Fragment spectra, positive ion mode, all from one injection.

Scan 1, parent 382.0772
85.0290 / 21
113.0219 / 26
136.0622 / 131
138.0569 / 68
139.0403 / 28
141.0540 / 24
147.0307 / 29
169.0486 / 40
185.0424 / 1000 C6H10NaO5+ (loss of C8H7NO5)
186.0489 / 78
202.1114 / 23
203.0530 / 245 C6H12NaO6+ (loss of C8H5NO4)
220.1195 / 186
231.0480 / 376 C7H12NaO7+ (loss of C7H5NO3)
235.1470 / 28
252.0763 / 25
263.0945 / 46
308.0392 / 26
336.0348 / 25
365.1093 / 53
382.0777 / 311 C14H17NNaO10+ (precursor)
Interpretation: Tentative composition C14H17NNaO10+. This ion alone may not settle the call. Confidence 0.72. Eluted at 0.7 min.

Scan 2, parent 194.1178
89.0599 / 53
95.0502 / 43
107.0505 / 38
109.9600 / 20
110.0603 / 88 C6H8NO+ (loss of C5H8O)
113.9640 / 34
122.0601 / 32 C7H8NO+ (loss of C4H8O)
123.0442 / 31 C7H7O2+ (loss of C4H9N)
131.9759 / 18
133.0876 / 19
135.0443 / 544 C8H7O2+ (loss of C3H9N)
136.0479 / 58
136.0757 / 33 C8H10NO+ (loss of C3H6O)
137.0616 / 22
138.0551 / 50 C7H8NO2+ (loss of C4H8)
140.0722 / 20
141.9706 / 25
149.9617 / 25
150.0552 / 106 C8H8NO2+ (loss of C3H8)
151.0285 / 19
153.0569 / 26
166.0502 / 470
167.0537 / 63
170.9732 / 32
172.9527 / 50
172.9799 / 22
178.0502 / 127
194.1179 / 1000 C11H16NO2+ (precursor)
Interpretation: Tentative composition C11H16NO2+. Confidence 0.79. Eluted at 0.7 min.

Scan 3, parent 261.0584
84.9608 / 19
86.0975 / 14
130.0869 / 10
132.1026 / 12
169.0132 / 18 C7H5O5+ (loss of CH9NaO3)
197.1310 / 15
201.0395 / 13
229.0118 / 20
229.0323 / 395 C7H10NaO7+ (loss of CH4O)
230.0356 / 42
237.9086 / 27
243.0480 / 43 C8H12NaO7+ (loss of H2O)
243.1380 / 8
261.0583 / 1000 C8H14NaO8+ (precursor)
Interpretation: Tentative composition C8H14NaO8+. Confidence 0.64. Eluted at 0.7 min.
Structure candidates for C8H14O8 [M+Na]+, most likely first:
  COC1(C(=O)O)OC(CO)C(O)C(O)C1O 34%
  COC1OC(C(O)C(=O)O)C(O)C(O)C1O (in silico) 3%
  other 63%

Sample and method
Source: Zea mays
Acquired on: Q-Exactive
Study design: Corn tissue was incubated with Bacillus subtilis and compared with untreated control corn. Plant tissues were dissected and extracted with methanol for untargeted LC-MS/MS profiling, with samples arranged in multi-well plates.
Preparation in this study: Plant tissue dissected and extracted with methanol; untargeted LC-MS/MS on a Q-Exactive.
Treatment: untreated control
Material: corn plant tissue
Extract: methanol
Study: Corn-Bacillus Interaction V
Keywords: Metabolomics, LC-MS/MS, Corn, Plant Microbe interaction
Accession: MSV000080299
